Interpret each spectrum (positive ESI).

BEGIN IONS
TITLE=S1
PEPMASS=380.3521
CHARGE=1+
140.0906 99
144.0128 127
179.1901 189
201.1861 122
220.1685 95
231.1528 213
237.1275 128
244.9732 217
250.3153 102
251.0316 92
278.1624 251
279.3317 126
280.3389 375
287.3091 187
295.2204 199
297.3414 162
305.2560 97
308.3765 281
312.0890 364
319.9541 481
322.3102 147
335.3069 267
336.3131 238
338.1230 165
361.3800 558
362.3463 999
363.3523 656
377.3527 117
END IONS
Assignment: Ion formula C22H47NNaO2+; adduct and structure open. This ion alone may not settle the call. RT 31.7 min.

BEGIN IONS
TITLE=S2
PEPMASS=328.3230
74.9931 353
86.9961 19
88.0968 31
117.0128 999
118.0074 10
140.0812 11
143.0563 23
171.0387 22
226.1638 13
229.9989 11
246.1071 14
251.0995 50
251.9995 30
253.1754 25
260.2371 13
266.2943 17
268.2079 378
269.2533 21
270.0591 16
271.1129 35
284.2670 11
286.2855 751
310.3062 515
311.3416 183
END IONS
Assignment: Best ion formula, uncertain: C20H42NO2+. Some main peaks are unassigned, so the spectrum may be mixed. RT 31.7 min.

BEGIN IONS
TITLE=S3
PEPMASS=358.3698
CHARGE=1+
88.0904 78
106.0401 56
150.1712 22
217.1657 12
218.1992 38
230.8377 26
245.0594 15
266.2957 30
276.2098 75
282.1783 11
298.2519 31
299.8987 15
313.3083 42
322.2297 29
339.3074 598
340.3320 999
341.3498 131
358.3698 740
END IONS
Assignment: Best ion formula, uncertain: C22H48NO2+. This scan alone may not settle the call. RT 31.7 min.

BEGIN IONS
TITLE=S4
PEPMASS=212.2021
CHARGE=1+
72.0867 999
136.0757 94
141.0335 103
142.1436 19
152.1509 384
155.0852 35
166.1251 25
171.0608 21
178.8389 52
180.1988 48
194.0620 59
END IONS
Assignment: Best ion formula, uncertain: C13H26NO+. This scan alone may not settle the call. Some main peaks are unassigned, so the spectrum may be mixed. RT 31.7 min.

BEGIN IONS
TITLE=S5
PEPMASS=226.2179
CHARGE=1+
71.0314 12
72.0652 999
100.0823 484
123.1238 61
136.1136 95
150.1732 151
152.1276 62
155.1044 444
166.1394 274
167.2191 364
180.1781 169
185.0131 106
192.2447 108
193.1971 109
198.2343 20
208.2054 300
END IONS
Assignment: Best ion formula, uncertain: C14H28NO+. This scan alone may not settle the call. Some main peaks are unassigned, so the spectrum may be mixed. RT 31.7 min.

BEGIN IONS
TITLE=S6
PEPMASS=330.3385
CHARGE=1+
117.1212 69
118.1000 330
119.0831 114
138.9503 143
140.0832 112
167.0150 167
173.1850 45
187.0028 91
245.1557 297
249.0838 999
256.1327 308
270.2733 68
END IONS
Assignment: Best ion formula, uncertain: C20H44NO2+. Some main peaks are unassigned, so the spectrum may be mixed. RT 31.7 min.

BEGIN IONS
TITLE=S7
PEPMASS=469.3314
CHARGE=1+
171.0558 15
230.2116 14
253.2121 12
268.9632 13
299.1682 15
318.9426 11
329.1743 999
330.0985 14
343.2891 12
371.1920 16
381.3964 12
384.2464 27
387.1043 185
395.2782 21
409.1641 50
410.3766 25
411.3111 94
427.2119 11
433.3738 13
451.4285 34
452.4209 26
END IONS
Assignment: Best ion formula, uncertain: C28H46NaO4+. Class: Benzene and substituted derivatives. RT 31.8 min.
Peak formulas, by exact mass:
  329.1743: C18H26NaO4+

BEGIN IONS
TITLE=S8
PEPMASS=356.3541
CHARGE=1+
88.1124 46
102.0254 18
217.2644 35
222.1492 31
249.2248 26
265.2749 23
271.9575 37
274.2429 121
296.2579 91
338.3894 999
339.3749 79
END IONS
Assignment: Ion formula C22H46NO2+; adduct and structure open. This scan alone may not settle the call. Some main peaks are unassigned, so the spectrum may be mixed. RT 31.8 min.

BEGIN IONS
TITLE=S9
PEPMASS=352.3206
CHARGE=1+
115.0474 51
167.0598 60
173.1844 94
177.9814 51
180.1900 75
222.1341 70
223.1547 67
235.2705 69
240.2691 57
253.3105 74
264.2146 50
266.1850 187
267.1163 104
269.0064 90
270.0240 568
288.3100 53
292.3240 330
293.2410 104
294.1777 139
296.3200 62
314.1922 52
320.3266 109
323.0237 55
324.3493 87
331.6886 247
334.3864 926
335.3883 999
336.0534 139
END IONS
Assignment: Best ion formula, uncertain: C20H43NNaO2+. This ion alone may not settle the call. Some main peaks are unassigned, so the spectrum may be mixed. RT 31.8 min.

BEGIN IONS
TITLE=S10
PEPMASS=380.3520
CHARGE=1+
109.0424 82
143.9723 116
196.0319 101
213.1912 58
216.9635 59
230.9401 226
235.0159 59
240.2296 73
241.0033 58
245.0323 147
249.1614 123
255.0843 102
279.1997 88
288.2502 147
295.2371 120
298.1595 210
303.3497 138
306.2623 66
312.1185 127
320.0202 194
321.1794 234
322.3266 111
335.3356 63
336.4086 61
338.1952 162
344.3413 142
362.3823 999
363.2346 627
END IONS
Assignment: Ion formula C22H47NNaO2+; adduct and structure open. This ion alone may not settle the call. RT 31.8 min.

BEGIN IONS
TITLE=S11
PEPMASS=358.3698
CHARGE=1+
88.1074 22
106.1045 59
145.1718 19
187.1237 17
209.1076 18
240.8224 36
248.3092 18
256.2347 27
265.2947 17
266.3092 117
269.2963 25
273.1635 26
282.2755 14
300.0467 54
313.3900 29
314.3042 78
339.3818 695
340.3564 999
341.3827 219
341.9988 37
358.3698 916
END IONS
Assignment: Best ion formula, uncertain: C22H48NO2+. This scan alone may not settle the call. RT 31.9 min.

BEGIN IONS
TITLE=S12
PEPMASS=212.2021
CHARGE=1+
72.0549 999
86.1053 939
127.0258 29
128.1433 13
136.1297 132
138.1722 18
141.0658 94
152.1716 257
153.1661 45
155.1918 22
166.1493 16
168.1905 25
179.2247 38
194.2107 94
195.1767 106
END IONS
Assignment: Ion formula C13H26NO+; adduct and structure open. This scan alone may not settle the call. Some main peaks are unassigned, so the spectrum may be mixed. RT 31.9 min.

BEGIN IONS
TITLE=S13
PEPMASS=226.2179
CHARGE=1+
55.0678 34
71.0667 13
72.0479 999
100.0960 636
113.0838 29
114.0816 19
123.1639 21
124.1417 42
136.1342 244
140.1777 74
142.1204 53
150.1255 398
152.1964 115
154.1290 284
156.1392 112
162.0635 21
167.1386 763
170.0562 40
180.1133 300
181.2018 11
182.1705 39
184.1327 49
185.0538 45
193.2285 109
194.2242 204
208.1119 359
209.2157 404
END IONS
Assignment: Ion formula C14H28NO+; adduct and structure open. This scan alone may not settle the call. Some main peaks are unassigned, so the spectrum may be mixed. RT 31.9 min.

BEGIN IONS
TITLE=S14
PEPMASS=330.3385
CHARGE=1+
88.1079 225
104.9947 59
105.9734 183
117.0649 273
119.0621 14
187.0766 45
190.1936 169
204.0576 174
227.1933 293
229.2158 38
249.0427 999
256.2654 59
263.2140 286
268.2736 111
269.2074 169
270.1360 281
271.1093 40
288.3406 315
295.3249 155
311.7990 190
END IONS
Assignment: Best ion formula, uncertain: C20H44NO2+. Some main peaks are unassigned, so the spectrum may be mixed. RT 31.9 min.

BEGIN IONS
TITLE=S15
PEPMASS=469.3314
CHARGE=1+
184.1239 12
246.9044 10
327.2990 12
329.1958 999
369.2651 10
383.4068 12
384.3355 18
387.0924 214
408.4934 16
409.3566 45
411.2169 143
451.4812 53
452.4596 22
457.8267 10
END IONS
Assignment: Best ion formula, uncertain: C28H46NaO4+. This scan alone may not settle the call. Some main peaks are unassigned, so the spectrum may be mixed. RT 31.9 min.

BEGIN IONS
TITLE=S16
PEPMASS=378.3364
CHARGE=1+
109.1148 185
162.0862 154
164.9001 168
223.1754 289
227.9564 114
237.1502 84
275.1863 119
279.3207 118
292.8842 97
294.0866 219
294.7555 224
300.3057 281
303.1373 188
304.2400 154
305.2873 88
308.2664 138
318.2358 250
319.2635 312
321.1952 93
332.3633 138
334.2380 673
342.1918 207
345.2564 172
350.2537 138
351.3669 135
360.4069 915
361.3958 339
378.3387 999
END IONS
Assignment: Best ion formula, uncertain: C22H45NNaO2+. This ion alone may not settle the call. Some main peaks are unassigned, so the spectrum may be mixed. RT 32.0 min.

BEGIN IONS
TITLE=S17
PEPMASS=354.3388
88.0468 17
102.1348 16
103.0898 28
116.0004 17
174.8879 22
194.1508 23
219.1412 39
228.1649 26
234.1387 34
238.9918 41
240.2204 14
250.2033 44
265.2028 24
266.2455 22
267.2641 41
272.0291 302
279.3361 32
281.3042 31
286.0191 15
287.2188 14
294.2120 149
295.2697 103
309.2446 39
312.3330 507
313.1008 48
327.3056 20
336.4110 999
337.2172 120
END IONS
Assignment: Ion formula C22H44NO2+; adduct and structure open. This scan alone may not settle the call. Some main peaks are unassigned, so the spectrum may be mixed. RT 32.0 min.

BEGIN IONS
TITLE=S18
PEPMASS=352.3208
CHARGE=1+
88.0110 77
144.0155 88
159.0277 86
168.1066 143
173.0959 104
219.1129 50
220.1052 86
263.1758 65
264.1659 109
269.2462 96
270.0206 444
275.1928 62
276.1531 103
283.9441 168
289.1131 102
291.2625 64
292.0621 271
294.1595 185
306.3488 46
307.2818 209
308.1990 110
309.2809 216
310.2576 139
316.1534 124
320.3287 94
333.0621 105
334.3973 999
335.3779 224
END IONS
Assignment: Best ion formula, uncertain: C20H43NNaO2+. This ion alone may not settle the call. Some main peaks are unassigned, so the spectrum may be mixed. RT 32.0 min.

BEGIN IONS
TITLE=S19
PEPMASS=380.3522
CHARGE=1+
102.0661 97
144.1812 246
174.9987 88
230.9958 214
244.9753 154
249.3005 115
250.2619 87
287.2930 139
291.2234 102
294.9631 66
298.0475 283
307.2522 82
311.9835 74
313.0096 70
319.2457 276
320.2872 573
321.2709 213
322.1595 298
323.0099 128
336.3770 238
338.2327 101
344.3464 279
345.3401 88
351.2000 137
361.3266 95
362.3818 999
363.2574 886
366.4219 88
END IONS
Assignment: Best ion formula, uncertain: C22H47NNaO2+. This ion alone may not settle the call. Some main peaks are unassigned, so the spectrum may be mixed. RT 32.0 min.

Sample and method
Source: Homo sapiens
Acquired on: LTQ Orbitrap Velos
Strain: HEK293T
Time: 48 h
Treatment: viral protein NSP9 plasmid
Material: cells
Title: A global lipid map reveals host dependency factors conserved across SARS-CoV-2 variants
